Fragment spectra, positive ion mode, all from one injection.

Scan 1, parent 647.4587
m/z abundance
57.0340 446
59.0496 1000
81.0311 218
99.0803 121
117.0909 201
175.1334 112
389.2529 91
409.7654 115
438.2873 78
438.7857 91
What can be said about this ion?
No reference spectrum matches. No confident formula. Small ions: 117.0909 C6H13O2+, 99.0803 C6H11O+, 59.0496 C3H7O+, 57.0340 C3H5O+. RT 10.7 min.

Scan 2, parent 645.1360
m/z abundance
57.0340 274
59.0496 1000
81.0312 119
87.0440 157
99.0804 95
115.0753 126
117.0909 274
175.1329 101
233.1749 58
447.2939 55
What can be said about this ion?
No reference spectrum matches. No confident formula. Small ions: 117.0909 C6H13O2+, 115.0753 C6H11O2+, 99.0804 C6H11O+, 87.0440 C4H7O2+, 59.0496 C3H7O+, 57.0340 C3H5O+. RT 10.7 min.

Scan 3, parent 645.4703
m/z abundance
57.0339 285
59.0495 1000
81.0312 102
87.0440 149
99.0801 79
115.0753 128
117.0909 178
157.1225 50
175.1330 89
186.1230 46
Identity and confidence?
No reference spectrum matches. Candidate ion formulas, none certain: C37H66NaO7+ 0.15; C39H65O7+ 0.11. Small ions: 117.0909 C6H13O2+, 115.0753 C6H11O2+, 99.0801 C6H11O+, 87.0440 C4H7O2+, 59.0495 C3H7O+, 57.0339 C3H5O+. RT 10.7 min.

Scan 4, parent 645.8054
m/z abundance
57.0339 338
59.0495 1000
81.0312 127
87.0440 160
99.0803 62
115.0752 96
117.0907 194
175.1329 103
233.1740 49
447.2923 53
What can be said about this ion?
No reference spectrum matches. No confident formula. Small ions: 117.0907 C6H13O2+, 115.0752 C6H11O2+, 99.0803 C6H11O+, 87.0440 C4H7O2+, 59.0495 C3H7O+, 57.0339 C3H5O+. RT 10.7 min.

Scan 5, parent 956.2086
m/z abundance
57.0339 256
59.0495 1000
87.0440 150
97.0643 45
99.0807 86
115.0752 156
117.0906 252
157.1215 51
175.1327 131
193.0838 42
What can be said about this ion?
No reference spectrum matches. No confident formula. Small ions: 117.0906 C6H13O2+, 115.0752 C6H11O2+, 99.0807 C6H11O+, 87.0440 C4H7O2+, 59.0495 C3H7O+, 57.0339 C3H5O+. RT 10.7 min.

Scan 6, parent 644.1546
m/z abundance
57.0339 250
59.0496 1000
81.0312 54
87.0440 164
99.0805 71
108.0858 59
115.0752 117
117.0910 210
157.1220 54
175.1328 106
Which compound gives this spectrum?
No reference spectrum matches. No confident formula. Small ions: 157.1220 C9H17O2+, 117.0910 C6H13O2+, 115.0752 C6H11O2+, 99.0805 C6H11O+, 87.0440 C4H7O2+, 59.0496 C3H7O+, 57.0339 C3H5O+. RT 10.7 min.

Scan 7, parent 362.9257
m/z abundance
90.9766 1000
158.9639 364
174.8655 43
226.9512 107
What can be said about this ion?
Probably not a sample metabolite as such: salt cluster ion, C5H5O10Na6+. Confidence 0.94. RT 10.7 min.

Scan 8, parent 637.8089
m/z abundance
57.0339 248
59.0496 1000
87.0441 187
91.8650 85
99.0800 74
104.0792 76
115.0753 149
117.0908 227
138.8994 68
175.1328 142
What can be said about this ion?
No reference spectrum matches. No confident formula. Small ions: 117.0908 C6H13O2+, 115.0753 C6H11O2+, 99.0800 C6H11O+, 87.0441 C4H7O2+, 59.0496 C3H7O+, 57.0339 C3H5O+. RT 10.7 min.

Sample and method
Instrument: Q Exactive
Sample: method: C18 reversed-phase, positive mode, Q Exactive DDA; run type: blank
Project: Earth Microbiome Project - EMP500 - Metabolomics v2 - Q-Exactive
